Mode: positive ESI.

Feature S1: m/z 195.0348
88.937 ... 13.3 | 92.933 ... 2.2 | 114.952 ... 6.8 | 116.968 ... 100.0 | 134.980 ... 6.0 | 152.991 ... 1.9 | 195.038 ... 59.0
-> Likely inorganic or metal-containing ion. Retention time: 140 s.

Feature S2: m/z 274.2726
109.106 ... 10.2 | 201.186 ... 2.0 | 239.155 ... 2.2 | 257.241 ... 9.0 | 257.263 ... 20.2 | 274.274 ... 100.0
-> Ion formula probably C16H36NO2+. This scan alone may not settle the call. Retention time: 140 s.

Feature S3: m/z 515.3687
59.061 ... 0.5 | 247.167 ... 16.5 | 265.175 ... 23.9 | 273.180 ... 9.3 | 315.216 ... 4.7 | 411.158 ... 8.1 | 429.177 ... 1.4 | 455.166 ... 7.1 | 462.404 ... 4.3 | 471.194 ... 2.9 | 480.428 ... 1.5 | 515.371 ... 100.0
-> Ranked ion formulas (unconfirmed): C27H51N2O7+ (score 0.13, explains 56%). Retention time: 141 s.

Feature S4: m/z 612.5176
279.231 ... 16.7 <C18H31O2+> | 297.244 ... 5.9 <C18H33O3+> | 315.255 ... 4.4 <C18H35O4+> | 391.357 ... 13.9 <C26H47O2+> | 405.371 ... 11.2 <C27H49O2+> | 421.361 ... 3.3 | 435.345 ... 15.1 | 523.449 ... 3.6 | 541.460 ... 6.8 <C36H61O3+ (H9NO3 lost)> | 552.437 ... 4.6 | 559.472 ... 54.0 <C36H63O4+ (2 H2O + NH3 lost)> | 577.482 ... 100.0 <C36H65O5+ (H2O + NH3 lost)> | 595.493 ... 68.4 <C36H67O6+ (NH3 lost)> | 612.518 ... 17.0 <C36H70NO6+ (precursor)>
-> Ion C36H70NO6+, likely [M+NH4]+ of C36H66O6; structure open. Retention time: 142 s.

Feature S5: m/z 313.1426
91.054 ... 55.2 <C7H7+> | 149.024 ... 68.5 <C8H5O3+> | 205.085 ... 29.2 <C12H13O3+> | 209.130 ... 3.1 | 239.077 ... 13.3 | 295.196 ... 100.0 | 295.225 ... 14.7 | 296.204 ... 11.1
-> [M+H]+ of C19H20O4: Benzyl butyl phthalate, CCCCOC(=O)c1ccccc1C(=O)OCc1ccccc1, or an isomer much like it. Retention time: 142 s.
Chance of each structure for C19H20O4 [M+H]+: Benzyl butyl phthalate, CCCCOC(=O)c1ccccc1C(=O)OCc1ccccc1: 92% | something else: 8%

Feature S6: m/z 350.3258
89.060 ... 20.7 | 107.071 ... 2.0 | 133.086 ... 6.1 | 151.097 ... 100.0 <C6H15O4+> | 333.300 ... 33.4 <C19H41O4+ (NH3 lost)> | 350.327 ... 24.6 <C19H44NO4+ (precursor)>
-> Tentatively 2-[2-(2-tridecoxyethoxy)ethoxy]ethanol, CCCCCCCCCCCCCOCCOCCOCCO or a related isomer (C19H40O4, [M+NH4]+). Retention time: 143 s.
Chance of each structure for C19H40O4 [M+NH4]+: 2-[2-(2-tridecoxyethoxy)ethoxy]ethanol, CCCCCCCCCCCCCOCCOCCOCCO: 51% | something else: 49%

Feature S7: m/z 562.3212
86.097 ... 1.0 | 119.091 ... 1.2 | 133.065 ... 2.6 <C9H9O+> | 162.955 ... 3.6 <C2H5KO4P+> | 195.036 ... 0.5 | 368.256 ... 1.4 | 461.179 ... 4.0 | 503.251 ... 26.2 <C23H45KO7P+ (C3H9N lost)> | 531.262 ... 0.9 | 545.273 ... 2.6 | 545.304 ... 7.8 <C26H51KO7P+ (NH3 lost)> | 545.420 ... 4.3 | 562.326 ... 100.0 <C26H54KNO7P+ (precursor)>
-> A weak lead: LPC 18:0, C26H54NO7P, [M+K]+. Retention time: 143 s.

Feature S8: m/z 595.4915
279.230 ... 7.8 | 391.352 ... 12.5 | 401.199 ... 12.7 | 405.375 ... 15.2 <C27H49O2+> | 417.348 ... 12.0 | 435.352 ... 8.3 | 449.365 ... 7.9 <C28H49O4+> | 535.175 ... 7.4 | 542.448 ... 12.5 | 559.474 ... 36.6 <C36H63O4+ (2 H2O lost)> | 560.471 ... 40.8 | 577.480 ... 100.0 <C36H65O5+ (H2O lost)> | 578.487 ... 7.7 | 595.497 ... 65.2 <C36H67O6+ (precursor)>
-> Ion C36H67O6+, likely [M+H]+ of C36H66O6; structure open. Retention time: 143 s.
Chance of each structure for C36H66O6 [M+H]+: CCCCCCC(O)CC=CCCCCCCC(C(=O)O)C(=CCC(O)CCCCCC)CCCCCCCC(=O)O: 5% | CCCCCCC(O)CC=CCCCCCCC(C(=O)O)C(=CCCCCCCCCO)CCCCCCCC(=O)O: 4% | something else: 91%

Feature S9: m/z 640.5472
279.234 ... 7.6 <C18H31O2+> | 297.240 ... 3.8 | 405.366 ... 2.2 | 435.347 ... 2.3 | 520.276 ... 2.5 | 559.449 ... 5.2 | 559.485 ... 2.6 | 577.481 ... 33.3 <C36H65O5+ (C2H9NO lost)> | 595.486 ... 7.7 | 595.504 ... 2.7 | 605.404 ... 2.7 | 605.501 ... 4.1 | 638.625 ... 2.8 | 640.551 ... 100.0 <C38H74NO6+ (precursor)>
-> Ion formula probably C38H74NO6+. Retention time: 144 s.

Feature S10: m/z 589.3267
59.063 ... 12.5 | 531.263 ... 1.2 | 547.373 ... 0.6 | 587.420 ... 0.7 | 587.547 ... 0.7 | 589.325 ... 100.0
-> Ion formula probably C35H45N2O6+. Another ion of the same compound would help confirm this. Retention time: 146 s.

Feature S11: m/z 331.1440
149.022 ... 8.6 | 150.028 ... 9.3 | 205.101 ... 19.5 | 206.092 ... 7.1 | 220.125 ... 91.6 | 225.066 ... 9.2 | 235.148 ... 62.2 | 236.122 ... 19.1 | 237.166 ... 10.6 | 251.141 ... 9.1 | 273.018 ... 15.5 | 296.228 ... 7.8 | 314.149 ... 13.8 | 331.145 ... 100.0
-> No confident match or formula. Retention time: 148 s.

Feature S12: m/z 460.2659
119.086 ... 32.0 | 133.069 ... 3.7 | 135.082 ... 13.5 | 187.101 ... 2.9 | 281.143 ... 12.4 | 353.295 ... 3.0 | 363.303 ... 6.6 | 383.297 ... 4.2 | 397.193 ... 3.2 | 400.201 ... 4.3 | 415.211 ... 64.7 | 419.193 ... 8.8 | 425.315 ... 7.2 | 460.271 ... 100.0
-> Losses from the precursor: C2H7N to 415.211. Fragments with one fitting formula: 119.086 C9H11+. Retention time: 149 s.

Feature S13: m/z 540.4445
89.061 ... 6.2 | 133.086 ... 11.6 | 177.112 ... 5.4 | 221.139 ... 1.6 | 239.148 ... 1.6 | 283.176 ... 1.8 | 327.202 ... 52.7 <C14H31O8+> | 505.423 ... 1.4 | 523.421 ... 10.2 <C28H59O8+ (NH3 lost)> | 538.717 ... 1.0 | 540.447 ... 100.0 <C28H62NO8+ (precursor)>
-> Ion C28H62NO8+, likely [M+NH4]+ of C28H58O8; structure open. Retention time: 149 s.
Chance of each structure for C28H58O8 [M+NH4]+: CCCCCCCCCCCCCCOCCOCCOCCOCCOCCOCCOCCO: 26% | CCCCCCCCCCCCC(C)OCCOCCOCCOCCOCCOCCOCCO (in silico): 6% | something else: 68%

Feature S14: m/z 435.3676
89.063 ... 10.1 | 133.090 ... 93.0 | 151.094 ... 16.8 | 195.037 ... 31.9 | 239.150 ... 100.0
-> Tentatively CCCCCCCCCCCCCCOCCOCCOCCOCCOCCO or a related isomer (C24H50O6, [M+H]+). Retention time: 160 s.

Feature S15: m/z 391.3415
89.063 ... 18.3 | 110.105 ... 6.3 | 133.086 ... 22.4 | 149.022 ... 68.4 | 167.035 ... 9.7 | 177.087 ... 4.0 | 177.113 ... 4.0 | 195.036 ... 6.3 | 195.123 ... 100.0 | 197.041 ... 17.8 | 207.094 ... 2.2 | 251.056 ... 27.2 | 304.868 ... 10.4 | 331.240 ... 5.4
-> Ion formula C22H47O5+; adduct and structure open. Another ion of the same compound would help confirm this. Retention time: 163 s.

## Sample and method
Species: Homo sapiens
Method: positive mode
Time: 3 months
Material: serum
Clinical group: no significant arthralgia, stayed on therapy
Treatment: aromatase inhibitor therapy
Title: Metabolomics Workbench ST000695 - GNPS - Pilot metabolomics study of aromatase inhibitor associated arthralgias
